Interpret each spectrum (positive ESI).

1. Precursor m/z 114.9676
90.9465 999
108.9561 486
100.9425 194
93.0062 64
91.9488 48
Likely inorganic or metal-containing ion. RT = 580 s

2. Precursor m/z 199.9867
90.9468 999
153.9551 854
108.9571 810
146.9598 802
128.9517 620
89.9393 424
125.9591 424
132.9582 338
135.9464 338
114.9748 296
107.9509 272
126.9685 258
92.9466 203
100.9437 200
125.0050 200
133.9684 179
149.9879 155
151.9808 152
Likely inorganic or metal-containing ion. This scan alone may not settle the call. RT = 605 s

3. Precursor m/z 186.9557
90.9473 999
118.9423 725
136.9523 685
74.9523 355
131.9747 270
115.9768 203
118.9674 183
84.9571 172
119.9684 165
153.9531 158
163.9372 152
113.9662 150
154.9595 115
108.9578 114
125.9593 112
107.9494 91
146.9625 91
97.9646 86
Likely inorganic or metal-containing ion. RT = 583 s

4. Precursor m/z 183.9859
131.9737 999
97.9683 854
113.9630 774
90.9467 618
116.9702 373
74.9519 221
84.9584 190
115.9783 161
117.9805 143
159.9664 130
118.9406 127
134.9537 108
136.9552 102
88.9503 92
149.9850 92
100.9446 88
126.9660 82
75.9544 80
Likely inorganic or metal-containing ion. RT = 600 s

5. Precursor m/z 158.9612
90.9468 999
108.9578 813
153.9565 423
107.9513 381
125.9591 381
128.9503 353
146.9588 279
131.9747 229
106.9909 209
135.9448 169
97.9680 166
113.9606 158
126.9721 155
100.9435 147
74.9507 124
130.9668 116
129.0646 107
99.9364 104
Likely inorganic or metal-containing ion. RT = 611 s

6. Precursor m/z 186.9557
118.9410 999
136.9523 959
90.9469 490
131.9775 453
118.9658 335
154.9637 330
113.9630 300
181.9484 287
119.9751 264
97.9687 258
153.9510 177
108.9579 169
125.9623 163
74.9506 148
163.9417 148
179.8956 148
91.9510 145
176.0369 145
Likely inorganic or metal-containing ion. RT = 620 s

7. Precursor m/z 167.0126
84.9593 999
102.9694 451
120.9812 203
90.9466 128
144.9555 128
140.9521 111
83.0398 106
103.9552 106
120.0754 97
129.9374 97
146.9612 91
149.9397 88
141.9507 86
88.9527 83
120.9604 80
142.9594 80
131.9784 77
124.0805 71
Reads as calcium adduct ion (CaC5H7N2O2+). This scan alone may not settle the call. RT = 588 s

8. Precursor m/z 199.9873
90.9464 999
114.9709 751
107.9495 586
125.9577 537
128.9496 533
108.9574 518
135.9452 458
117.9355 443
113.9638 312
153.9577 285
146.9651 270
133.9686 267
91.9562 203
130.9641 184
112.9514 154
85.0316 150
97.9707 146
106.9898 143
Likely inorganic or metal-containing ion. This scan alone may not settle the call. RT = 581 s

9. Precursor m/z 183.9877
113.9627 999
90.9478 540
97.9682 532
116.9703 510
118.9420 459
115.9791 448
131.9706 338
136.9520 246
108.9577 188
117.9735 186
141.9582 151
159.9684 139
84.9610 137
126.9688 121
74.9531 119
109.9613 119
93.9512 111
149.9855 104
Likely inorganic or metal-containing ion. RT = 601 s

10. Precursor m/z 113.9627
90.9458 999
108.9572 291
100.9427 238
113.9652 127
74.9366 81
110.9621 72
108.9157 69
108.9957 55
Likely inorganic or metal-containing ion. RT = 591 s

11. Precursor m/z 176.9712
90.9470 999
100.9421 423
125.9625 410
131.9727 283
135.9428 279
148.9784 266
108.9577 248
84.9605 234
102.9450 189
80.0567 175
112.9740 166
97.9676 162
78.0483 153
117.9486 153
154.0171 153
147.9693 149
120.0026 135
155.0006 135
Likely inorganic or metal-containing ion. This scan alone may not settle the call. RT = 598 s

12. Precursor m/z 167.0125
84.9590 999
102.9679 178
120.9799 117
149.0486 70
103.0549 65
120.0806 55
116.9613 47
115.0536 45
Likely inorganic or metal-containing ion. RT = 622 s

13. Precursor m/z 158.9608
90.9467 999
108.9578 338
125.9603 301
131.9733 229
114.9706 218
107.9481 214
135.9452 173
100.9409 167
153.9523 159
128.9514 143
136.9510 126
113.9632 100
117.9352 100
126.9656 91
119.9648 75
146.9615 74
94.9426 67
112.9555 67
Likely inorganic or metal-containing ion. RT = 579 s

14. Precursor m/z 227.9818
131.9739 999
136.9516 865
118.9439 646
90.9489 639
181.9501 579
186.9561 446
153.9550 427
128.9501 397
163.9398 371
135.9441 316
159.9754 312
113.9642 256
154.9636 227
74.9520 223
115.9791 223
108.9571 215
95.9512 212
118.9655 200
Likely inorganic or metal-containing ion. This scan alone may not settle the call. RT = 609 s

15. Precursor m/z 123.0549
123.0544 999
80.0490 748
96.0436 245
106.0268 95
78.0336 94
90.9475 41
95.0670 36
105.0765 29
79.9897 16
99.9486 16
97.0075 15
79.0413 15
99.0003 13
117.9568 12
[M+H]+ of C6H6N2O, probably Nicotinamide, NC(=O)c1cccnc1. RT = 590 s.
Chance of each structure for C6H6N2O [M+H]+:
- Nicotinamide, NC(=O)c1cccnc1 0.88
- something else 0.12
Fragment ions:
- 78.0336 = C5H4N+ loss of CH3NO
- 80.0490 = C5H6N+ loss of HNCO
- 96.0436 = C5H6NO+ loss of HCN
- 123.0544 = C6H7N2O+ (precursor)

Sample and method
Source: Mus musculus
Mass spectrometer: maXis
Health: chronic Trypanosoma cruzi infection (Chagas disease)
Material: heart tissue
Project: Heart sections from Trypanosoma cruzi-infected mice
